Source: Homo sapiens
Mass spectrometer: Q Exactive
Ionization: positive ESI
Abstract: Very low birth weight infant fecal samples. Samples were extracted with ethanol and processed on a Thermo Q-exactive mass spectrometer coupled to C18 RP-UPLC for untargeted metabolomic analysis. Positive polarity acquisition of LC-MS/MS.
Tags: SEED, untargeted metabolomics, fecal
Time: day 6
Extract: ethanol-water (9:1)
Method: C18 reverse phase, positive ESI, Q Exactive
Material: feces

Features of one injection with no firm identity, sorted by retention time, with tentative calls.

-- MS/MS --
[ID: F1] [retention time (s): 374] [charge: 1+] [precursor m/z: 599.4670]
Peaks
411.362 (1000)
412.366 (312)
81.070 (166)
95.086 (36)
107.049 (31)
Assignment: Ion C38H63O5+, likely [M+H]+ of C38H62O5; structure open. Class: Steroids and steroid derivatives. Confidence 0.79.
Candidates for C38H62O5 [M+H]+, with the chance of each: CCC(CCC(C)C1CCC2C3C(=O)C=C4CC(OC(=O)CCCCCCCC(=O)O)CCC4(C)C3CCC12C)C(C)C (in silico) 0.13 | CCCCCCCCCCCCC=CC12C(=O)OC3(C)OC4(C)OC(=O)C(=CC1CCCCCCCCCCCC)C4C32 0.06 | not listed 0.81
Peaks: 81.070 C6H9+ | 411.362 C29H47O+

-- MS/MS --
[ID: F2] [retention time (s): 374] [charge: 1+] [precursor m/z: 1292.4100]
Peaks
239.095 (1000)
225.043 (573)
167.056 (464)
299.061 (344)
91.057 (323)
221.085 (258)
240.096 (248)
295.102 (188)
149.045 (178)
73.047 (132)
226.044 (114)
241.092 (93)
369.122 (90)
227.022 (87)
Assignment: Likely siloxane background ion. Confidence 0.95.

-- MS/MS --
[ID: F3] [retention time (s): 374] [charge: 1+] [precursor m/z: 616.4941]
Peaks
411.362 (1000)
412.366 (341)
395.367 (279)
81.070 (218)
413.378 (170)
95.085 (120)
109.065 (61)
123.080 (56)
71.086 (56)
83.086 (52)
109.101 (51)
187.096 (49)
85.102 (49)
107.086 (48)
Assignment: Tentative composition C38H66NO5+. This ion alone may not settle the call. Confidence 0.82.
Peaks: 71.086 C5H11+ | 81.070 C6H9+ | 83.086 C6H11+ | 85.102 C6H13+ | 95.085 C7H11+ | 107.086 C8H11+ | 109.065 C7H9O+ | 109.101 C8H13+ | 123.080 C8H11O+ | 187.096 C9H15O4+ | 395.367 C29H47+ | 411.362 C29H47O+ | 413.378 C29H49O+

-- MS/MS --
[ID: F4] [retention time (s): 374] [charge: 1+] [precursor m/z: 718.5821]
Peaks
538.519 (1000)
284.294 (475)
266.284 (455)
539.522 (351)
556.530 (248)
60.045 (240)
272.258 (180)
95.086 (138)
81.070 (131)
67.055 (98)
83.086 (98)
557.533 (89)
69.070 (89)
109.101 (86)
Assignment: Tentatively the lipid HexCer 34:0;O3 (C40H79NO9, [M+H]+). Confidence 0.52.
Peaks: 60.045 C2H6NO+ | 67.055 C5H7+ | 69.070 C5H9+ | 81.070 C6H9+ | 83.086 C6H11+ | 95.086 C7H11+ | 109.101 C8H13+ | 266.284 C18H36N+ | 272.258 C16H34NO2+ | 284.294 C18H38NO+ | 538.519 C34H68NO3+ | 556.530 C34H70NO4+

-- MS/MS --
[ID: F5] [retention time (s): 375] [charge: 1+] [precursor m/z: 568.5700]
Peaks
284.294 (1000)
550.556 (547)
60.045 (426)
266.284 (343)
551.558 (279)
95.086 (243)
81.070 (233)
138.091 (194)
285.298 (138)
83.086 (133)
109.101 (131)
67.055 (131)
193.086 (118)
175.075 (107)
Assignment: Probably Cer 36:0;O2, C36H73NO3, as [M+H]+. Confidence 0.79.
Peaks: 60.045 C2H6NO+ | 67.055 C5H7+ | 81.070 C6H9+ | 83.086 C6H11+ | 95.086 C7H11+ | 109.101 C8H13+ | 138.091 C8H12NO+ | 266.284 C18H36N+ | 284.294 C18H38NO+ | 550.556 C36H72NO2+ (H2O lost)

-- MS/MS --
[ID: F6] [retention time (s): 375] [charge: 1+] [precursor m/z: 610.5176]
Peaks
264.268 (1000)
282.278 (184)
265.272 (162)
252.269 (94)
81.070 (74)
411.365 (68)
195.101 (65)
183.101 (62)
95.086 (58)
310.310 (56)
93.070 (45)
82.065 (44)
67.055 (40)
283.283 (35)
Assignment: Probably Cer 40:7;O2, C40H67NO3, as [M+H]+. Confidence 0.77.
Peaks: 67.055 C5H7+ | 81.070 C6H9+ | 82.065 C5H8N+ | 93.070 C7H9+ | 95.086 C7H11+ | 183.101 C10H15O3+ | 195.101 C11H15O3+ | 252.269 C17H34N+ | 264.268 C18H34N+ | 282.278 C18H36NO+ | 310.310 C20H40NO+ | 411.365 C29H47O+

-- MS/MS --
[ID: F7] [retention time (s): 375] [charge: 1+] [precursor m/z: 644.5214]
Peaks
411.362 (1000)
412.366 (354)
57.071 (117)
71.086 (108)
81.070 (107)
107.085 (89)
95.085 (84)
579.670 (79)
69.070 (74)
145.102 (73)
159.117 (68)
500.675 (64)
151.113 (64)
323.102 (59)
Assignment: Low-mass fragments fit 159.117 C12H15+, 151.113 C10H15O+, 145.102 C11H13+, 107.085 C8H11+, 95.085 C7H11+, 81.070 C6H9+, 71.086 C5H11+, 69.070 C5H9+, 57.071 C4H9+.

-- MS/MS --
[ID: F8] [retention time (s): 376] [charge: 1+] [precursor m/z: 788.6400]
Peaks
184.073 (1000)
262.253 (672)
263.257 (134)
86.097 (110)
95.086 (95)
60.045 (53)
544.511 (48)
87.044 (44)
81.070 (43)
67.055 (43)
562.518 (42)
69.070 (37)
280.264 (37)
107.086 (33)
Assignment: Low-mass fragments fit 95.086 C7H11+, 86.097 C5H12N+, 60.045 C2H6NO+.
